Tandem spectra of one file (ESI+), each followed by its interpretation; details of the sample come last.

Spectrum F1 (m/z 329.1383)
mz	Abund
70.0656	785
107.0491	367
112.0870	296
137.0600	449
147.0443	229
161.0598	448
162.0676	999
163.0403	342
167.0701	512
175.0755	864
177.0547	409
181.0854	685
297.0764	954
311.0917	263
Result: By mass alone: 112.0870 C5H10N3+, 107.0491 C7H7O+, 70.0656 C4H8N+. Commonly read as 70.0656 (proline immonium), though other structures fit. No confident formula. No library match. It comes off at 153 s.

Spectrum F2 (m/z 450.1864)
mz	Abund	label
70.0654	81	C4H8N+
86.0965	155	C5H12N+
104.1071	999	C5H14NO+
112.0874	44
137.0598	238	C8H9O2+
146.9820	138	C2H5NaO4P+
267.1210	42	C12H20NaO5+ loss of C5H14NO4P
391.1137	457	C14H25NaO9P+ loss of C3H9N
391.1933	234
392.1973	76
450.1868	72	C17H34NNaO9P+ precursor
Result: Probably LPC 9:1;O2, C17H34NO9P, as [M+Na]+. It comes off at 161 s.

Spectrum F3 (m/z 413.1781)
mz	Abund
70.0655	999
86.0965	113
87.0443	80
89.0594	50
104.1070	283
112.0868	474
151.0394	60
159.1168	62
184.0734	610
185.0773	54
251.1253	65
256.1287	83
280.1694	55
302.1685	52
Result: By mass alone: 159.1168 C12H15+, 112.0868 C5H10N3+, 104.1070 C5H14NO+, 87.0443 C4H7O2+, 86.0965 C5H12N+, 70.0655 C4H8N+. Commonly read as 104.1070 (choline), 70.0655 (proline immonium), though other structures fit. No confident formula. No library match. It comes off at 151 s.

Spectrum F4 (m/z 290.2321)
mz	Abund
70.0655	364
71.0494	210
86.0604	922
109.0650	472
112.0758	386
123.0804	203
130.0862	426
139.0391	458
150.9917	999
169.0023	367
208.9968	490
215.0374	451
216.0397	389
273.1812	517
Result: By mass alone: 130.0862 C6H12NO2+, 86.0604 C4H8NO+, 71.0494 C4H7O+, 70.0655 C4H8N+. Commonly read as 70.0655 (proline immonium), though other structures fit. No confident formula. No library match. It comes off at 163 s.

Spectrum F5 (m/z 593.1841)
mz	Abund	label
75.9421	38
81.0339	56	C5H5O+
144.9583	39
178.1840	37
205.0479	391	C9H10NaO4+
206.0546	40	C9H11NaO4+•
219.0648	49	C12H11O4+
233.0425	236	C10H10NaO5+
250.0819	270	C11H15NaO5+•
251.0894	92	C11H16NaO5+
365.0850	161	C15H18NaO9+
440.2571	50
553.3476	47
593.1841	999	C26H34NaO14+ precursor
Result: Likely formula C26H34O14 ([M+Na]+, ion C26H34NaO14+). It comes off at 160 s.

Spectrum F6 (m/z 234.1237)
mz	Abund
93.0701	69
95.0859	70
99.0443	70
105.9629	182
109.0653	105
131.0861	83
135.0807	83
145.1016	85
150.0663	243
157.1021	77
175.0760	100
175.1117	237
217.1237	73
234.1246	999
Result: By mass alone: 145.1016 C11H13+, 135.0807 C9H11O+, 131.0861 C10H11+, 109.0653 C7H9O+, 99.0443 C5H7O2+, 95.0859 C7H11+, 93.0701 C7H9+. No confident formula. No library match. It comes off at 162 s.

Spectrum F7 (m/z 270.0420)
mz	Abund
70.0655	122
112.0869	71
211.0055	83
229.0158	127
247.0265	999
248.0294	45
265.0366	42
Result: Reads as metal adduct ion. It comes off at 164 s.

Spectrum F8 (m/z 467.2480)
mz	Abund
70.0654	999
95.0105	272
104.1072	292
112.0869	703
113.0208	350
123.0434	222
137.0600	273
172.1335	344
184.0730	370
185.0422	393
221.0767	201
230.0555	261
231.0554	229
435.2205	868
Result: By mass alone: 172.1335 C9H18NO2+, 112.0869 C5H10N3+, 104.1072 C5H14NO+, 70.0654 C4H8N+. Commonly read as 104.1072 (choline), 70.0654 (proline immonium), though other structures fit. No confident formula. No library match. It comes off at 162 s.

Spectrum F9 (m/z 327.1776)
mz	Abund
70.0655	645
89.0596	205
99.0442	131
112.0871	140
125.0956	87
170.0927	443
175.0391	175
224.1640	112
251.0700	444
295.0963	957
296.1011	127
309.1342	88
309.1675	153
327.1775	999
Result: Mass differences fit H2O to 309.1675. By mass alone: 170.0927 C7H12N3O2+, 112.0871 C5H10N3+, 99.0442 C5H7O2+, 89.0596 C4H9O2+, 70.0655 C4H8N+. Commonly read as 89.0596 (polyethylene glycol unit), 70.0655 (proline immonium), though other structures fit. No confident formula. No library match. It comes off at 151 s.

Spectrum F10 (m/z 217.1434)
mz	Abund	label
55.0548	667	C4H7+ loss of C7H14O4
57.0340	335	C3H5O+ loss of C8H16O3
67.0546	175	C5H7+ loss of C6H14O4
69.0338	89	C4H5O+ loss of C7H16O3
69.0703	163	C5H9+ loss of C6H12O4
79.0544	371	C6H7+ loss of C5H14O4
81.0701	206	C6H9+ loss of C5H12O4
83.0857	423	C6H11+ loss of C5H10O4
97.1012	999	C7H13+ loss of C4H8O4
107.0856	384	C8H11+ loss of C3H10O4
125.0962	573	C8H13O+ loss of C3H8O3
171.1168	115
199.1118	221
217.1439	714	C11H21O4+ precursor
Result: A weak lead: MG 8:0;O, C11H22O5, [M+H-H2O]+. It comes off at 155 s.

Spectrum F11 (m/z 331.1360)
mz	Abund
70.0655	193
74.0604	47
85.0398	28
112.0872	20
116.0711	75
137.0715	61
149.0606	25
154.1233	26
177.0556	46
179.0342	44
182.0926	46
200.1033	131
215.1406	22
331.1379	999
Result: By mass alone: 116.0711 C5H10NO2+, 112.0872 C5H10N3+, 85.0398 C3H5N2O+, 74.0604 C3H8NO+, 70.0655 C4H8N+. Commonly read as 70.0655 (proline immonium), though other structures fit. Formula candidates: C11H19N6O6+ 0.18. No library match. It comes off at 149 s.

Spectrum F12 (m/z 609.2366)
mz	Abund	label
70.0653	15
81.0340	13
114.1026	21
141.8449	15
167.0706	18	C9H11O3+
218.1807	16
285.1296	28
347.0964	21
420.0166	17
447.1832	400	C18H32NaO11+ loss of C6H10O5
447.2399	25
452.9315	18
609.2377	999	C24H42NaO16+ precursor
Result: Ion formula probably C24H42NaO16+. It comes off at 160 s.
Possible structures for C24H42O16 [M+Na]+ (probability): C=CCCCCOC1OC(CO)C(O)C(O)C1OC1OC(CO)C(O)C(O)C1OC1OC(CO)C(O)C(O)C1O 6% | CC1OC(COC2(C(=O)O)CC(O)C(C)C(C(O)C(O)CO)O2)C(O)C(OC2OC(CO)C(O)C(O)C2O)C1C 6% | other 88%

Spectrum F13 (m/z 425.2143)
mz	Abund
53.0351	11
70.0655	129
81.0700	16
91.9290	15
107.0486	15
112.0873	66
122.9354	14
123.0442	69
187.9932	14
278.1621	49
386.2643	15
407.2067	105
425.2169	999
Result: By mass alone: 123.0442 C7H7O2+, 81.0700 C6H9+, 70.0655 C4H8N+. Commonly read as 70.0655 (proline immonium), though other structures fit. No confident formula. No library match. It comes off at 157 s.

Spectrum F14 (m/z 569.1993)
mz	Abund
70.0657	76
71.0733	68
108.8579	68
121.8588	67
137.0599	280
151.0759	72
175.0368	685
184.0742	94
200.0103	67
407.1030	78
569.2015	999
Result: By mass alone: 151.0759 C9H11O2+, 70.0657 C4H8N+. No confident formula. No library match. It comes off at 156 s.

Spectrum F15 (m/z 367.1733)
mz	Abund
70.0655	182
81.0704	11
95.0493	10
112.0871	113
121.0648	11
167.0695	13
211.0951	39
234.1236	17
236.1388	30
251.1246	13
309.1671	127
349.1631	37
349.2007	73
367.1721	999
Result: Mass differences fit H2O to 349.1631. By mass alone: 121.0648 C8H9O+, 112.0871 C5H10N3+, 95.0493 C6H7O+, 81.0704 C6H9+, 70.0655 C4H8N+. Commonly read as 70.0655 (proline immonium), though other structures fit. Formula candidates: C15H23N6O5+ 0.09. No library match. It comes off at 164 s.

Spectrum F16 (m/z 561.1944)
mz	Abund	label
118.9337	20
215.0598	19
259.7133	21
286.2779	21
327.3030	19
399.1413	197	C20H24NaO7+ loss of C6H10O5
472.9075	21
561.1948	999	C26H34NaO12+ precursor
Result: Ion formula probably C26H34NaO12+. It comes off at 152 s.
Possible structures for C26H34O12 [M+Na]+ (probability): Diosbulbinoside F, COC(=O)C1CC(O)CC2C1=C(OC1OC(CO)C(O)C(O)C1O)CC1C(=O)OC(c3ccoc3)CC12C 17% | other 83%

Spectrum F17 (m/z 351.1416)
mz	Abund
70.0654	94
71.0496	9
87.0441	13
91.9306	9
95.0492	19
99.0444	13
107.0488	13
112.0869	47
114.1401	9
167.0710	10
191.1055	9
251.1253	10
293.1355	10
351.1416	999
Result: By mass alone: 167.0710 C9H11O3+, 112.0869 C5H10N3+, 99.0444 C5H7O2+, 95.0492 C6H7O+, 87.0441 C4H7O2+, 71.0496 C4H7O+, 70.0654 C4H8N+. Commonly read as 70.0654 (proline immonium), though other structures fit. No confident formula. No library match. It comes off at 154 s.

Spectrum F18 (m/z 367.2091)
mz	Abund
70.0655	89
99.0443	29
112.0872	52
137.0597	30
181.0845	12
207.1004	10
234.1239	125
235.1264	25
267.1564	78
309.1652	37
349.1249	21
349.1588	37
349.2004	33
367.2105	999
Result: By mass alone: 112.0872 C5H10N3+, 99.0443 C5H7O2+, 70.0655 C4H8N+. Commonly read as 70.0655 (proline immonium), though other structures fit. No confident formula. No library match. It comes off at 162 s.

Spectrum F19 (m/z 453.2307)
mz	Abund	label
70.0654	54	C4H8N+
435.2201	618	C19H32N4NaO6+ loss of H2O
436.2249	57
453.2312	999	C19H34N4NaO7+ precursor
Result: Likely formula C19H34N4O7 ([M+Na]+, ion C19H34N4NaO7+). Another ion of the same compound would help confirm this. It comes off at 150 s.

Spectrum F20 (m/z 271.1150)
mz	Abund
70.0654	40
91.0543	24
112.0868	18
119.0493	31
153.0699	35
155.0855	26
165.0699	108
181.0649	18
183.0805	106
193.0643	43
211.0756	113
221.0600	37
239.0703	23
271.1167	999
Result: Likely calcium adduct ion: CaC11H23N2OS+. It comes off at 161 s.

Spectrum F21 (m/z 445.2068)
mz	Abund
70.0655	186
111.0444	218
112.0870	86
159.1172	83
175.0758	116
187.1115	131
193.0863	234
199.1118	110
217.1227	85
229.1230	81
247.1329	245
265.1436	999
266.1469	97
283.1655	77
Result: Mass differences fit C6H12O6 to 265.1436. By mass alone: 159.1172 C12H15+, 112.0870 C5H10N3+, 111.0444 C6H7O2+, 70.0655 C4H8N+. Commonly read as 70.0655 (proline immonium), though other structures fit. No confident formula. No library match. It comes off at 154 s.

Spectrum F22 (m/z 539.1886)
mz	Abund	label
175.0368	555	C8H8NaO3+
176.0398	30
539.1892	999	C27H32NaO10+ precursor
Result: Ion formula probably C27H32NaO10+. It comes off at 158 s.
Possible structures for C27H32O10 [M+Na]+ (probability): COc1cc(C(O)C(CO)Oc2ccc(C(O)C(CO)c3ccc(O)c(OC)c3)cc2OC)ccc1O 29% | other 71%

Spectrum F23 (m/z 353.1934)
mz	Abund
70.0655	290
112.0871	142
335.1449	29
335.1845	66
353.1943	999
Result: Mass differences fit H2O to 335.1845. By mass alone: 112.0871 C5H10N3+, 70.0655 C4H8N+. Commonly read as 70.0655 (proline immonium), though other structures fit. Formula candidates: C15H25N6O4+ 0.09. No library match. It comes off at 151 s.

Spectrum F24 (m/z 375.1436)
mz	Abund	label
70.0654	92
73.0287	375	C3H5O2+
137.0598	999	C8H9O2+
149.0597	352	C9H9O2+
151.0755	101	C9H11O2+
161.0595	267	C10H9O2+
167.0705	320	C9H11O3+
241.0851	94	C15H13O3+ loss of C5H10O4
253.0855	231	C16H13O3+ loss of C4H10O4
273.1127	213	C16H17O4+ loss of C4H6O3
285.1101	178
311.0912	96	C18H15O5+ loss of C2H8O2
329.1010	169	C18H17O6+ loss of C2H6O
375.1465	312	C20H23O7+ precursor
Result: Tentatively COc1cc(C2Oc3c(OC)cc(C(=O)CCO)cc3C2CO)ccc1O or a related isomer (C20H22O7, [M+H]+). It comes off at 157 s.
Possible structures (probability): COc1cc(C2Oc3c(OC)cc(C(=O)CCO)cc3C2CO)ccc1O as [M+H]+ 38% | COc1cc(C(O)C(CO)Oc2ccc(C(=O)CCO)cc2OC)ccc1O as [M+H-H2O]+ 4% | other 58%

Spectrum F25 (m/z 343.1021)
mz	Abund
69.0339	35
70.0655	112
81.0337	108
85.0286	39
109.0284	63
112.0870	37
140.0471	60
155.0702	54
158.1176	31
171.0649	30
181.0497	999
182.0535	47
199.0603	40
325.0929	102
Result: Mass differences fit H2O to 325.0929, C6H10O5 to 181.0497. By mass alone: 155.0702 C8H11O3+, 109.0284 C6H5O2+, 81.0337 C5H5O+, 70.0655 C4H8N+. No confident formula. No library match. It comes off at 149 s.

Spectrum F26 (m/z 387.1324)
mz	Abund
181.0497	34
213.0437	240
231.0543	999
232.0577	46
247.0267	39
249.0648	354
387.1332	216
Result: Formula candidates: C15H23N4O6S+ 0.09. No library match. It comes off at 163 s.

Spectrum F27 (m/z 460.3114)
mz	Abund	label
87.0442	64	C4H7O2+
89.0598	999	C4H9O2+
133.0860	805	C6H13O3+
177.1124	215	C8H17O4+
221.1391	43	C10H21O5+
415.2545	176	C18H39O10+ loss of C2H7N
460.3114	40	C20H46NO10+ precursor
Result: Tentatively PEG-10EO, CCOCCOCCOCCOCCOCCOCCOCCOCCOCCO (C20H42O10, [M+NH4]+). Class: Organooxygen compounds. It comes off at 157 s.
Possible structures for C20H42O10 [M+NH4]+ (probability): PEG-10EO, CCOCCOCCOCCOCCOCCOCCOCCOCCOCCO 55% | other 45%

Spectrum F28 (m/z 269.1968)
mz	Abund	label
70.0654	999	C4H8N+ loss of C9H17N3O2
112.0869	703	C5H10N3+ loss of C8H15NO2
269.1971	147	C13H25N4O2+ precursor
Result: Ion formula probably C13H25N4O2+. It comes off at 153 s.

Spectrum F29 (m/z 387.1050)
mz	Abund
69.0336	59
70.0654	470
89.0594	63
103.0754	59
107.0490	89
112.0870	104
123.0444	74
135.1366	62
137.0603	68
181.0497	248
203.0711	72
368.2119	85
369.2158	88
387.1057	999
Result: By mass alone: 137.0603 C8H9O2+, 123.0444 C7H7O2+, 112.0870 C5H10N3+, 107.0490 C7H7O+, 103.0754 C5H11O2+, 89.0594 C4H9O2+, 70.0654 C4H8N+, 69.0336 C4H5O+. Commonly read as 70.0654 (proline immonium), though other structures fit. No confident formula. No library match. It comes off at 158 s.

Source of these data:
Acquired on: Q Exactive
Run type: blank
Method: C18 RP-UHPLC Q Exactive positive
Data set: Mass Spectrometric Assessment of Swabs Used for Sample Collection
Tags: Swab, metabolomics, GNPS, feces
